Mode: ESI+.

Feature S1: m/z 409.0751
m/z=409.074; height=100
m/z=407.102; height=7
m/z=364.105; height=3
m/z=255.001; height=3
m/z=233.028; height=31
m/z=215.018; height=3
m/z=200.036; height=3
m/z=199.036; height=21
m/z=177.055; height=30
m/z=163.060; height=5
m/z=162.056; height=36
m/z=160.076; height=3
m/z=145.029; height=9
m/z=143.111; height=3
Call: Ion formula C16H18NaO11+; adduct and structure open. Confidence 0.99. Observed at 1.6 min.
Fragment ions: m/z 409.074 C16H18NaO11+ precursor | m/z 215.018 C8H7O7+ | m/z 199.036 C10H8NaO3+ | m/z 177.055 C10H9O3+ | m/z 145.029 C9H5O2+

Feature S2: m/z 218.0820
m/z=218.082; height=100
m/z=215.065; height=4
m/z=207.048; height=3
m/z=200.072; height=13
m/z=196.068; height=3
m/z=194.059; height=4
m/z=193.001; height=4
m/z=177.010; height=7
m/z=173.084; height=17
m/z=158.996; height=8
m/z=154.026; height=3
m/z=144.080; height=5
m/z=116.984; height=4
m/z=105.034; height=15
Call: Ion C12H12NO3+, likely [M+H]+ of C12H11NO3; structure open. Observed at 1.6 min.

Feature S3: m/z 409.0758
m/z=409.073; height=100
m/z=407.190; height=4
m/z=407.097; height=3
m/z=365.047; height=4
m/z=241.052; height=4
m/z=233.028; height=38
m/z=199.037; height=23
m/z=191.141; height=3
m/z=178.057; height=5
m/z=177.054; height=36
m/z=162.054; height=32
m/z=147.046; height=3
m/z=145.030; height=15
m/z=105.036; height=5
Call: Best ion formula, uncertain: C16H18NaO11+. Confidence 0.60. Observed at 1.6 min.
Structure candidates for C16H18O11 [M+Na]+, most likely first: 0.19 O-Feruloylgalactaric acid, COc1cc(C=CC(=O)OC(C(=O)O)C(O)C(O)C(O)C(=O)O)ccc1O | 0.81 something else
Fragment ions: m/z 409.073 C16H18NaO11+ precursor | m/z 365.047 C14H14NaO10+ loss of C2H4O | m/z 177.054 C10H9O3+

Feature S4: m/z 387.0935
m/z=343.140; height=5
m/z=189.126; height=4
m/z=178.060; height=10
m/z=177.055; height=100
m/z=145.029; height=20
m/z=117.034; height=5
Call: Ion C16H19O11+, likely [M+H]+ of C16H18O11; structure open. A better scan would help confirm this. Confidence 0.90. Observed at 1.6 min.
Structure candidates for C16H18O11 [M+H]+, most likely first: 0.23 O-Feruloylgalactaric acid, COc1cc(C=CC(=O)OC(C(=O)O)C(O)C(O)C(O)C(=O)O)ccc1O | 0.77 something else
Fragment ions: m/z 177.055 C10H9O3+ | m/z 145.029 C9H5O2+ | m/z 117.034 C8H5O+

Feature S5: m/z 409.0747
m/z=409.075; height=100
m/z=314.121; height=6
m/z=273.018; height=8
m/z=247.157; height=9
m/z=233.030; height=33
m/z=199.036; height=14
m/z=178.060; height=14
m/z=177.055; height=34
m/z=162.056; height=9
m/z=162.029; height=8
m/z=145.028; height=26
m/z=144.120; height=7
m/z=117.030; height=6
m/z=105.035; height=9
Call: Best ion formula, uncertain: C16H18NaO11+. Confidence 0.67. Observed at 1.6 min.
Structure candidates for C16H18O11 [M+Na]+, most likely first: 0.20 O-Feruloylgalactaric acid, COc1cc(C=CC(=O)OC(C(=O)O)C(O)C(O)C(O)C(=O)O)ccc1O | 0.03 COc1cc(C=CC(=O)OC(C(O)C(=O)O)C(O)C(O)C(=O)O)ccc1O (in silico) | 0.77 something else
Fragment ions: m/z 409.075 C16H18NaO11+ precursor | m/z 233.030 C8H9O8+ | m/z 199.036 C10H8NaO3+ | m/z 177.055 C10H9O3+ | m/z 162.029 C7H7NaO3+• | m/z 145.028 C9H5O2+ | m/z 117.030 C6H6NaO+

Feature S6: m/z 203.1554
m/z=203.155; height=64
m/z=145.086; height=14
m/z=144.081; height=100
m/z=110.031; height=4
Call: Ion formula C13H19N2+; adduct and structure open. Class: Indoles and derivatives. A better scan would help confirm this. Confidence 0.95. Observed at 1.6 min.
Fragment ions: m/z 203.155 C13H19N2+ precursor | m/z 144.081 C10H10N+ loss of C3H9N

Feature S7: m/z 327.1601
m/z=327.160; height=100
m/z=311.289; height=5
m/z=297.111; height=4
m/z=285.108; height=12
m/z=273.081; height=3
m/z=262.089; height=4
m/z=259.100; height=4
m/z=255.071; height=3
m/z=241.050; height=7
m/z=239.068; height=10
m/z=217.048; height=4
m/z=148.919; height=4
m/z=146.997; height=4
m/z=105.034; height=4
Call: Ion C20H23O4+, likely [M+H]+ of C20H22O4; structure open. Observed at 1.6 min.

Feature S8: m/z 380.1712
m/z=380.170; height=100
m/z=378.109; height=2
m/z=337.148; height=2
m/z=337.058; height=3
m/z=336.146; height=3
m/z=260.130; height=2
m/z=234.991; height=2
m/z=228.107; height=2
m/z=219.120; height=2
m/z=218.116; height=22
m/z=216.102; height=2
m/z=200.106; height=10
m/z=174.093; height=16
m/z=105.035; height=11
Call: Ion C19H26NO7+, likely [M+H]+ of C19H25NO7; structure open. Observed at 1.6 min.

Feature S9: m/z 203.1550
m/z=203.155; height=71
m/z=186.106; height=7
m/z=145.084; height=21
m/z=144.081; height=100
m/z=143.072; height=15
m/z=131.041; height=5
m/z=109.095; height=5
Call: Ion formula C13H19N2+; adduct and structure open. A better scan would help confirm this. Confidence 0.96. Observed at 1.6 min.
Fragment ions: m/z 203.155 C13H19N2+ precursor | m/z 144.081 C10H10N+ loss of C3H9N | m/z 143.072 C10H9N+•

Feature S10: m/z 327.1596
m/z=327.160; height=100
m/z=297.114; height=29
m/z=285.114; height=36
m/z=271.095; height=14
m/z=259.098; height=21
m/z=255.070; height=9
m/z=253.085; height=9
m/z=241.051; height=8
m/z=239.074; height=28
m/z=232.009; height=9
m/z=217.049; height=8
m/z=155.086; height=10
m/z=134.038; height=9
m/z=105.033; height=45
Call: [M+H]+ of C20H22O4; best candidate, uncertain: Dentatin, C=CC(C)(C)c1c2c(c(OC)c3ccc(=O)oc13)C=CC(C)(C)O2. Observed at 1.6 min.

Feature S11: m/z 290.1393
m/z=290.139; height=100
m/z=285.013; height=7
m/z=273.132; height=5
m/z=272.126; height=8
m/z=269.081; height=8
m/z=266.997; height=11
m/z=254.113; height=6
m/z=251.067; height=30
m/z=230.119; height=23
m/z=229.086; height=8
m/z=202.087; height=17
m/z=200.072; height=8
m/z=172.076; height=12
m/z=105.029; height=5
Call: Ion C16H20NO4+, likely [M+H]+ of C16H19NO4; structure open. Observed at 1.7 min.

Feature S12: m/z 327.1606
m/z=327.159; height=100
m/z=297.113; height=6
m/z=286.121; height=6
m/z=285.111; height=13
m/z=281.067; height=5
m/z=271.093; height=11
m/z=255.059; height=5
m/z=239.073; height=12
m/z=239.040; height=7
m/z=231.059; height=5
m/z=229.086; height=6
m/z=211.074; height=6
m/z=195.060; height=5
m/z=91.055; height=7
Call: Ion C20H23O4+, likely [M+H]+ of C20H22O4; structure open. Observed at 1.7 min.

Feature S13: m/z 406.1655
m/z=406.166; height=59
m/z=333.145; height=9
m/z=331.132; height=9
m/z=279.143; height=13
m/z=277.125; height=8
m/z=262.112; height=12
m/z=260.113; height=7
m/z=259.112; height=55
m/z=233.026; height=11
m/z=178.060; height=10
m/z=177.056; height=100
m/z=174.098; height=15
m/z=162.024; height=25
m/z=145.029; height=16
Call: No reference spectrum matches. Formula candidates: C16H28N3O7S+ (88% of fragment height). Observed at 1.7 min.

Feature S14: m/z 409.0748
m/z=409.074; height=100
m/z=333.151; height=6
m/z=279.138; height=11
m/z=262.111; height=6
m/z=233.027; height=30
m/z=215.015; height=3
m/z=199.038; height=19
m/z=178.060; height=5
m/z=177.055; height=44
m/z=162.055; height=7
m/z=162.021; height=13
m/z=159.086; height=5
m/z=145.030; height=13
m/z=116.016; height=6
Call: [M+Na]+ of C16H18O11; best candidate, uncertain: O-Feruloylgalactaric acid, COc1cc(C=CC(=O)OC(C(=O)O)C(O)C(O)C(O)C(=O)O)ccc1O. Confidence 0.51. Observed at 1.7 min.
Structure candidates for C16H18O11 [M+Na]+, most likely first: 0.51 O-Feruloylgalactaric acid, COc1cc(C=CC(=O)OC(C(=O)O)C(O)C(O)C(O)C(=O)O)ccc1O | 0.49 something else
Fragment ions: m/z 409.074 C16H18NaO11+ precursor | m/z 215.015 C6H8NaO7+ | m/z 199.038 C12H7O3+ | m/z 177.055 C10H9O3+

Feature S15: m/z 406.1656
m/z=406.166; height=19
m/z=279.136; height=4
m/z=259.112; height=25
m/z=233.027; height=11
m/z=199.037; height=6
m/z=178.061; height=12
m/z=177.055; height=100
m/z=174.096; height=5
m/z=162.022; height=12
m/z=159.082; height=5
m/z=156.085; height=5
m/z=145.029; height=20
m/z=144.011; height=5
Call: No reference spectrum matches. Formula candidates: C16H28N3O7S+ (92% of fragment height). Observed at 1.7 min.

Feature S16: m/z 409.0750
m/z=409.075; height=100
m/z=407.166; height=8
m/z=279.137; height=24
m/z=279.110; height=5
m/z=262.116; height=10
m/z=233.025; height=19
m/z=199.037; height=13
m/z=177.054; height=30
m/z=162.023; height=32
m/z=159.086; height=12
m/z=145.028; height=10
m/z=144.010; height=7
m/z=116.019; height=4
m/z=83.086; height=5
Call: Ion formula C16H18NaO11+; adduct and structure open. Observed at 1.7 min.

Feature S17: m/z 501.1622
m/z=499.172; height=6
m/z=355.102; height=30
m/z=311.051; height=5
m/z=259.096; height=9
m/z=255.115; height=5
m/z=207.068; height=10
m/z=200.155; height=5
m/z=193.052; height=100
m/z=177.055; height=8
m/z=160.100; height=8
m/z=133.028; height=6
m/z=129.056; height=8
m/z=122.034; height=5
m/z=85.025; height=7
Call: Ion C22H29O13+, likely [M+H]+ of C22H28O13; structure open. Much of the strong signal is not assigned to this ion. Observed at 1.7 min.

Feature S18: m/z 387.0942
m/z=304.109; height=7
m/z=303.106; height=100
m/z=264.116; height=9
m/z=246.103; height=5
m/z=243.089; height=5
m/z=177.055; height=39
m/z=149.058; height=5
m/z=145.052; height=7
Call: Ion C16H19O11+, likely [M+H]+ of C16H18O11; structure open. A better scan would help confirm this. Confidence 0.89. Observed at 1.8 min.
Structure candidates for C16H18O11 [M+H]+, most likely first: 0.27 O-Feruloylgalactaric acid, COc1cc(C=CC(=O)OC(C(=O)O)C(O)C(O)C(O)C(=O)O)ccc1O | 0.73 something else
Fragment ions: m/z 303.106 C13H19O8+ loss of C3O3 | m/z 177.055 C10H9O3+

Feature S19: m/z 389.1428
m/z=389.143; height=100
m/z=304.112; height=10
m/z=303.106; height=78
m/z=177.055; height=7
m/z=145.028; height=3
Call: Ion C15H26NaO10+, likely [M+Na]+ of C15H26O10; structure open. Confidence 0.78. Observed at 1.8 min.
Fragment ions: m/z 389.143 C15H26NaO10+ precursor | m/z 177.055 C10H9O3+ | m/z 145.028 C9H5O2+

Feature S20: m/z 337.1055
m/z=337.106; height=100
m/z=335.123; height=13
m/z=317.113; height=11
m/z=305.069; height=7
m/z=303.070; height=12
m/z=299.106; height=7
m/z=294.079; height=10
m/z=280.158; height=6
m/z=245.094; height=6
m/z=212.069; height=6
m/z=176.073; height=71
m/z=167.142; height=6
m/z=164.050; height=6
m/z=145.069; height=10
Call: Best ion formula, uncertain: C18H18NaO5+. A better scan would help confirm this. Much of the strong signal is not assigned to this ion. Observed at 1.8 min.

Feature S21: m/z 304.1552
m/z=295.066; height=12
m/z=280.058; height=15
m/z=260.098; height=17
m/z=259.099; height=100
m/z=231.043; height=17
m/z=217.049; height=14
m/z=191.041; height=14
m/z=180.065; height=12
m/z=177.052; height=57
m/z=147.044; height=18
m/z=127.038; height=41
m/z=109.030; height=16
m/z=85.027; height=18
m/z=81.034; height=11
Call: Best ion formula, uncertain: C17H22NO4+. Much of the strong signal is not assigned to this ion. Observed at 1.8 min.

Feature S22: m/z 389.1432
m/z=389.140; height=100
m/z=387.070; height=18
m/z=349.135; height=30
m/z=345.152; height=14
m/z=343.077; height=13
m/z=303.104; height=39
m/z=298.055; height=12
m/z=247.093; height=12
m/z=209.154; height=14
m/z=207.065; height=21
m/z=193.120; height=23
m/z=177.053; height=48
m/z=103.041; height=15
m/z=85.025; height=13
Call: Best ion formula, uncertain: C15H26NaO10+. A better scan would help confirm this. Observed at 1.8 min.

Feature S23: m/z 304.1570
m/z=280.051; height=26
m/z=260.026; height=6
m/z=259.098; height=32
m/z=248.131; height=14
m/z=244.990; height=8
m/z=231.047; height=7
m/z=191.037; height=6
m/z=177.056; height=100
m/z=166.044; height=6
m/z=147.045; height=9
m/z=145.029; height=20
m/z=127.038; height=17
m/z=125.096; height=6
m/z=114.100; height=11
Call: Best ion formula, uncertain: C17H22NO4+. A better scan would help confirm this. Observed at 1.8 min.

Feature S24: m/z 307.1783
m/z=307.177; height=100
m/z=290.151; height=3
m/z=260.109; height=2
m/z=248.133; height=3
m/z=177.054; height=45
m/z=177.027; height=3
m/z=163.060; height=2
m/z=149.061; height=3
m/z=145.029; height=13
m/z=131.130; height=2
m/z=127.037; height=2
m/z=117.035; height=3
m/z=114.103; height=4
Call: Ion C15H23N4O3+, likely [M+H]+ of C15H22N4O3; structure open. A better scan would help confirm this. Confidence 0.85. Observed at 1.8 min.
Structure candidates for C15H22N4O3 [M+H]+, most likely first: 0.13 Feruloyl agmatine, COc1cc(C=CC(=O)NCCCCNC(=N)N)ccc1O | 0.87 something else
Fragment ions: m/z 307.177 C15H23N4O3+ precursor | m/z 290.151 C15H20N3O3+ loss of NH3 | m/z 177.054 C10H9O3+ | m/z 131.130 C5H15N4+ | m/z 114.103 C5H12N3+

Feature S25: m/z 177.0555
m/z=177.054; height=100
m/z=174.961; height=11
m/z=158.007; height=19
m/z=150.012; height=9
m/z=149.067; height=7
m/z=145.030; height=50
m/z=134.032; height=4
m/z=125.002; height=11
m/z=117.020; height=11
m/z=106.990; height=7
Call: Ion formula C10H9O3+; adduct and structure open. A better scan would help confirm this. Observed at 1.9 min.

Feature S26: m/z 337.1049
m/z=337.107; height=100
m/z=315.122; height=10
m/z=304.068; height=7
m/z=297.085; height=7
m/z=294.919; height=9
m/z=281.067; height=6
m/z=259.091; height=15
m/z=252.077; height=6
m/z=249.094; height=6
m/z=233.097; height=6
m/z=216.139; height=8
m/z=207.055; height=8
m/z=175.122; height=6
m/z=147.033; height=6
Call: Best ion formula, uncertain: C18H18NaO5+. A better scan would help confirm this. Observed at 1.9 min.

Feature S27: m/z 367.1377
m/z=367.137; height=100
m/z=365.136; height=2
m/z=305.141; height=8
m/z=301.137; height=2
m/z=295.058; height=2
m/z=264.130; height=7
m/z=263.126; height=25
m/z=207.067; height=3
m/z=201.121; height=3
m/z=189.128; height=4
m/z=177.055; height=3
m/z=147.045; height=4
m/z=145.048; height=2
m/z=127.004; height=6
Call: Best ion formula, uncertain: C16H24NaO8+. A better scan would help confirm this. Confidence 0.82. Observed at 1.9 min.
Fragment ions: m/z 367.137 C16H24NaO8+ precursor | m/z 189.128 C13H17O+ | m/z 177.055 C10H9O3+ | m/z 147.045 C9H7O2+ | m/z 145.048 C6H9O4+

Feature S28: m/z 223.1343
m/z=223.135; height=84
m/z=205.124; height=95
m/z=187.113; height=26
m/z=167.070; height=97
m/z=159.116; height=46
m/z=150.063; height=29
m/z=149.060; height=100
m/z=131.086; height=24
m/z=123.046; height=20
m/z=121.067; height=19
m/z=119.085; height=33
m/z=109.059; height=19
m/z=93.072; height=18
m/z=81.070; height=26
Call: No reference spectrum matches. Formula: undetermined. Neutral losses: 2 H2O to 187.113, C4H8 to 167.070. Low-mass fragments fit 159.116 C12H15+, 131.086 C10H11+, 119.085 C9H11+, 81.070 C6H9+. Observed at 1.9 min.

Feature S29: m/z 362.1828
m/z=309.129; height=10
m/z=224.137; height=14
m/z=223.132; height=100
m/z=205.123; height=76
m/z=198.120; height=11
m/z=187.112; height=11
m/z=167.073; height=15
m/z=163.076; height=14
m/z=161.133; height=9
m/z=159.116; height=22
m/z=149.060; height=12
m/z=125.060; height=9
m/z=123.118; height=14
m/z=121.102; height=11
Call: Ion C16H28NO8+, likely [M+NH4]+ of C16H24O8; structure open. Confidence 0.85. Observed at 1.9 min.
Fragment ions: m/z 223.132 C13H19O3+ | m/z 205.123 C13H17O2+ | m/z 187.112 C13H15O+ | m/z 167.073 C12H9N+• | m/z 159.116 C12H15+ | m/z 149.060 C9H9O2+ | m/z 125.060 C7H9O2+ | m/z 121.102 C9H13+

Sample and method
Sample origin: Citrus sinensis
MS platform: maXis 4G
Preparation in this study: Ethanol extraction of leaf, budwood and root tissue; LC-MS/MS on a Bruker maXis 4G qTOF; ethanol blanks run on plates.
Extract: ethanol
Setting: orchard grove
Disease rating: 1
Material: Leaf
Genotype: rootstock Swingle
Strain: Hamlin scion
Project: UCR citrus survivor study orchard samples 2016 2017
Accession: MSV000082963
